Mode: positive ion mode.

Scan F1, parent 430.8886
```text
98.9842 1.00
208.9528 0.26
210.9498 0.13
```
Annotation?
Likely inorganic or metal-containing ion. (p = 0.80). Elutes at 76.6 min.

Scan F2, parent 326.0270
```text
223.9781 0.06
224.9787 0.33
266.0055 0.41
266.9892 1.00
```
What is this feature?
Likely inorganic or metal-containing ion. This scan alone may not settle the call. (p = 0.78). Elutes at 77.2 min.

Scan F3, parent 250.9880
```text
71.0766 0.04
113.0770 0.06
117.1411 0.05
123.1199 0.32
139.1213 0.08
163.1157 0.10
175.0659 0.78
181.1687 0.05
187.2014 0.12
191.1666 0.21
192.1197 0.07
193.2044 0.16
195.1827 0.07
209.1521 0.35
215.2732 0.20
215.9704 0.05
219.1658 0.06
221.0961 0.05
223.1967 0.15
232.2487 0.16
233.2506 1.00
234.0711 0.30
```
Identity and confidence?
Likely inorganic or metal-containing ion. This scan alone may not settle the call. (p = 0.78). Elutes at 77.3 min.

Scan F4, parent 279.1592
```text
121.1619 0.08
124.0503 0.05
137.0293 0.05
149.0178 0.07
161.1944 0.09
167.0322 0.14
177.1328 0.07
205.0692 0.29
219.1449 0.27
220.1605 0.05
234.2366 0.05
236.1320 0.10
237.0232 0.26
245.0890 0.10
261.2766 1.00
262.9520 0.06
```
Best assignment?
Composition C16H23O4+; not identified further. This scan alone may not settle the call. Elutes at 77.6 min.

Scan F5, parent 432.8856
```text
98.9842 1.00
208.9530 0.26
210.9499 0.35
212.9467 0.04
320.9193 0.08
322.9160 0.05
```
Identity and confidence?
Likely inorganic or metal-containing ion. (p = 0.80). Elutes at 76.4 min.

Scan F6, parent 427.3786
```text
95.0860 0.05 "C7H11+"
101.0597 0.45 "C5H9O2+"
111.0440 1.00 "C6H7O2+"
121.1013 0.04 "C9H13+"
129.0546 0.69 "C6H9O3+"
147.0652 0.09 "C6H11O4+"
185.1170 0.14 "C10H17O3+"
203.1283 0.11 "C10H19O4+"
269.2102 0.08 "C16H29O3+ (C10H22O lost)"
312.9218 0.19
```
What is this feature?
Likely formula C26H50O4 ([M+H]+, ion C26H51O4+). (p = 0.96). Elutes at 76.6 min.
Ranked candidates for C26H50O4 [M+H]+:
- bis(8-methylnonyl) hexanedioate, CC(C)CCCCCCCOC(=O)CCCCC(=O)OCCCCCCCC(C)C 0.21
- didecyl hexanedioate, CCCCCCCCCCOC(=O)CCCCC(=O)OCCCCCCCCCC 0.08
- bis(5-methyl-2-propan-2-ylhexyl) hexanedioate, CC(C)CCC(COC(=O)CCCCC(=O)OCC(CCC(C)C)C(C)C)C(C)C 0.03
- none of these 0.68

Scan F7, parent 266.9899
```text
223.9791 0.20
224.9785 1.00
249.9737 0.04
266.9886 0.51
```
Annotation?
Likely inorganic or metal-containing ion. (p = 0.80). Elutes at 76.1 min.

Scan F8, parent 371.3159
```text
95.0858 0.06 "C7H11+"
101.0597 0.55 "C5H9O2+"
106.0868 0.09
109.1015 0.10 "C8H13+"
111.0441 0.94 "C6H7O2+"
116.9681 0.53
121.1014 0.07 "C9H13+"
123.1177 0.05 "C9H15+"
129.0545 0.66 "C6H9O3+"
133.0855 0.21
135.1160 0.05 "C10H15+"
138.9926 0.10
147.0649 0.11 "C6H11O4+"
149.1321 0.05 "C11H17+"
161.1335 0.05
195.0356 1.00
224.9769 0.06
268.2647 0.21
268.9531 0.09
285.0099 0.36
329.0866 0.06
332.0499 0.05
```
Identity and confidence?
Composition C22H43O4+; not identified further. (p = 0.98). Elutes at 77.5 min.

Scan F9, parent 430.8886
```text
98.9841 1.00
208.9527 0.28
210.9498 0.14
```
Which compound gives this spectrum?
Likely inorganic or metal-containing ion. (p = 0.80). Elutes at 77.8 min.

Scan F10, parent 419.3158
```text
117.0705 0.08 "C9H9+"
123.0801 0.06 "C8H11O+"
135.0804 0.23 "C9H11O+"
135.1170 0.05 "C10H15+"
137.1313 0.06
149.0233 1.00 "C8H5O3+"
160.1667 0.06
200.0652 0.05
205.9604 0.05
207.9668 0.05
238.0108 0.05
264.1111 0.05
279.7226 0.05
300.3222 0.05
360.8363 0.09
419.3145 0.23 "precursor"
```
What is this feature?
Likely formula C26H42O4 ([M+H]+, ion C26H43O4+). Likely class: Benzene and substituted derivatives. (p = 0.86). Elutes at 77.7 min.
Ranked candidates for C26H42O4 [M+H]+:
- Diisononyl phthalate, CC(C)CCCCCCOC(=O)c1ccccc1C(=O)OCCCCCCC(C)C 0.30
- Dinonyl phthalate, CCCCCCCCCOC(=O)c1ccccc1C(=O)OCCCCCCCCC 0.03
- Octyl decyl phthalate, CCCCCCCCCCOC(=O)c1ccccc1C(=O)OCCCCCCCC 0.03
- none of these 0.64

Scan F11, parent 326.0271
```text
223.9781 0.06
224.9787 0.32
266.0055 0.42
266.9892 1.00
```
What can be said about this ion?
Likely inorganic or metal-containing ion. This scan alone may not settle the call. (p = 0.78). Elutes at 76.1 min.

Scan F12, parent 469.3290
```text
95.0856 0.03 "C7H11+"
99.9552 0.01
127.0759 0.01 "C7H11O2+"
172.9749 0.02
175.1593 0.01
188.9757 0.01
237.8369 0.02
286.9660 0.02
305.3315 0.01
312.3101 0.02
316.9718 0.03
327.2207 0.02
329.1722 0.14 "C18H26NaO4+ (C10H20 lost)"
356.0237 0.01
395.2508 0.02
469.3277 1.00 "precursor"
```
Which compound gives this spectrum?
Likely formula C28H46O4 ([M+Na]+, ion C28H46NaO4+). Likely class: Benzene and substituted derivatives. (p = 0.76). Elutes at 77.8 min.
Ranked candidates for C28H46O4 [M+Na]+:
- bis(2-propylheptyl) benzene-1,2-dicarboxylate, CCCCCC(CCC)COC(=O)c1ccccc1C(=O)OCC(CCC)CCCCC 0.06
- bis(5-methyl-2-propan-2-ylhexyl) benzene-1,2-dicarboxylate, CC(C)CCC(COC(=O)c1ccccc1C(=O)OCC(CCC(C)C)C(C)C)C(C)C 0.06
- Didecyl phthalate, CCCCCCCCCCOC(=O)c1ccccc1C(=O)OCCCCCCCCCC 0.05
- none of these 0.83

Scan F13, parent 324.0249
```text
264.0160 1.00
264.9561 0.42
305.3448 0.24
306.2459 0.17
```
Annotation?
Likely inorganic or metal-containing ion. This scan alone may not settle the call. (p = 0.78). Elutes at 78.0 min.

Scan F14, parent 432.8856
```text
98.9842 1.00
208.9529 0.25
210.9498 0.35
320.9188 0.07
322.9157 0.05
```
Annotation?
Likely inorganic or metal-containing ion. (p = 0.80). Elutes at 77.5 min.

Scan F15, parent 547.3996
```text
133.0858 0.05
193.0128 0.42 "C9H5O5+"
263.0186 0.10
305.1380 1.00 "C17H21O5+"
```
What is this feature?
Likely formula C33H54O6 ([M+H]+, ion C33H55O6+). (p = 0.97). Elutes at 78.0 min.
Ranked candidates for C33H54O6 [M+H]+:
- Tris(2-ethylhexyl)trimellitate, CCCCC(CC)COC(=O)c1ccc(C(=O)OCC(CC)CCCC)c(C(=O)OCC(CC)CCCC)c1 0.25
- trioctyl benzene-1,2,4-tricarboxylate, CCCCCCCCOC(=O)c1ccc(C(=O)OCCCCCCCC)c(C(=O)OCCCCCCCC)c1 0.19
- tris(6-methylheptyl) benzene-1,2,4-tricarboxylate, CC(C)CCCCCOC(=O)c1ccc(C(=O)OCCCCCC(C)C)c(C(=O)OCCCCCC(C)C)c1 0.05
- none of these 0.51

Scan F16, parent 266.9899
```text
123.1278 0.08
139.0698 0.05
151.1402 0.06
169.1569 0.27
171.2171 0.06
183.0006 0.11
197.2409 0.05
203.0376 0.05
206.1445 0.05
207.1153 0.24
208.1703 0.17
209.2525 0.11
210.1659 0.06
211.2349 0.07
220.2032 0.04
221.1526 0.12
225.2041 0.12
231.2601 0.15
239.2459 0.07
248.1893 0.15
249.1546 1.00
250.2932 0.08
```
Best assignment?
Likely inorganic or metal-containing ion. This scan alone may not settle the call. (p = 0.78). Elutes at 77.2 min.

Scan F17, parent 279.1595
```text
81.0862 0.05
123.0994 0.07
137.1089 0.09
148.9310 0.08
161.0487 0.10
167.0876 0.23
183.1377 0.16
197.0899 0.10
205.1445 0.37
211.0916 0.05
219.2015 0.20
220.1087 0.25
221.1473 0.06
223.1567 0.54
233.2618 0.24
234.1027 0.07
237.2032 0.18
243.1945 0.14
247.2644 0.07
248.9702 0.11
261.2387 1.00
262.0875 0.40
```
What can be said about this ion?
Composition C16H23O4+; not identified further. This scan alone may not settle the call. Some main peaks are unassigned, so the spectrum may be mixed. Elutes at 76.5 min.

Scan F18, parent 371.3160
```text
95.0855 0.04 "C7H11+"
101.0597 0.31 "C5H9O2+"
106.0868 0.09
111.0440 0.74 "C6H7O2+"
116.9678 0.20
129.0546 0.70 "C6H9O3+"
133.0860 0.22
147.0654 0.11 "C6H11O4+"
149.0446 0.04
195.0356 1.00
258.9591 0.04
268.2633 0.13
268.9504 0.06
285.0095 0.26
310.9960 0.05
329.0073 0.04
329.0853 0.06
355.0692 0.13
```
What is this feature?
Composition C22H43O4+; not identified further. (p = 0.98). Elutes at 76.3 min.

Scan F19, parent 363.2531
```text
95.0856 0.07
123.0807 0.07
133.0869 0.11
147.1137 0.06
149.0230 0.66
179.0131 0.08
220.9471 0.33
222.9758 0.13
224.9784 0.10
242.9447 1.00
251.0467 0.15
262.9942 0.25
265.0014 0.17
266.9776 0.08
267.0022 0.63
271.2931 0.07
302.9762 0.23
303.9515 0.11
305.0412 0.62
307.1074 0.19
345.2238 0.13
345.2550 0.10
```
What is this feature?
Best ion formula, uncertain: C22H35O4+. Some main peaks are unassigned, so the spectrum may be mixed. Elutes at 77.8 min.

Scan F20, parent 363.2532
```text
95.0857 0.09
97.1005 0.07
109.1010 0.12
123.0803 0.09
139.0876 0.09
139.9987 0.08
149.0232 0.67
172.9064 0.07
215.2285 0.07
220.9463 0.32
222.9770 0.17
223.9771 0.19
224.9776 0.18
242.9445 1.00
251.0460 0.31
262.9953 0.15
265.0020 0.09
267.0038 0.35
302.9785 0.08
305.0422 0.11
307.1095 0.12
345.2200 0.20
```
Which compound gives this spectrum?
Best ion formula, uncertain: C22H35O4+. Some main peaks are unassigned, so the spectrum may be mixed. Elutes at 76.7 min.

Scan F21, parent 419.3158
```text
109.1018 0.06 "C8H13+"
117.0696 0.05 "C9H9+"
123.1162 0.06 "C9H15+"
135.0806 0.24 "C9H11O+"
149.0231 1.00 "C8H5O3+"
195.0292 0.07
228.1608 0.05
247.2000 0.04
264.9865 0.07
293.9498 0.05
328.0812 0.05
360.8389 0.11
361.1736 0.05
401.2538 0.06
401.2789 0.06
401.3836 0.05
419.3212 0.21
```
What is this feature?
Likely formula C26H42O4 ([M+H]+, ion C26H43O4+). This scan alone may not settle the call. (p = 0.81). Elutes at 76.6 min.
Ranked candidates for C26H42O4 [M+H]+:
- Diisononyl phthalate, CC(C)CCCCCCOC(=O)c1ccccc1C(=O)OCCCCCCC(C)C 0.30
- Octyl decyl phthalate, CCCCCCCCCCOC(=O)c1ccccc1C(=O)OCCCCCCCC 0.03
- none of these 0.67

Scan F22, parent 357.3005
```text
90.9205 0.06
95.0856 0.08 "C7H11+"
107.0852 0.08 "C8H11+"
109.1014 0.07 "C8H13+"
115.0389 1.00 "C5H7O3+"
121.1020 0.09 "C9H13+"
123.0812 0.08 "C8H11O+"
127.8453 0.06
130.9754 0.06
135.1165 0.08 "C10H15+"
137.9173 0.06
147.9521 0.07
164.8699 0.06
191.1050 0.08
207.9706 0.09
263.0191 0.08
266.9994 0.09
274.9637 0.08
285.0132 0.07
287.0064 0.32
292.2805 0.07
315.1667 0.07
```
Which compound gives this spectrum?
Best ion formula, uncertain: C21H41O4+. Likely class: Fatty Acyls. (p = 0.77). Elutes at 76.8 min.

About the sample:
Organism or sample type: Homo sapiens
MS platform: LTQ Orbitrap Velos
Sample: material: cultured lung cells, lipid extract; extract: MPLEx chloroform/methanol, organic phase (lipids); time: 12 h; method: lipidomics LC-MS/MS, positive mode, C18 column, LTQ Orbitrap Velos; strain: Calu-3; treatment: mock infection
Data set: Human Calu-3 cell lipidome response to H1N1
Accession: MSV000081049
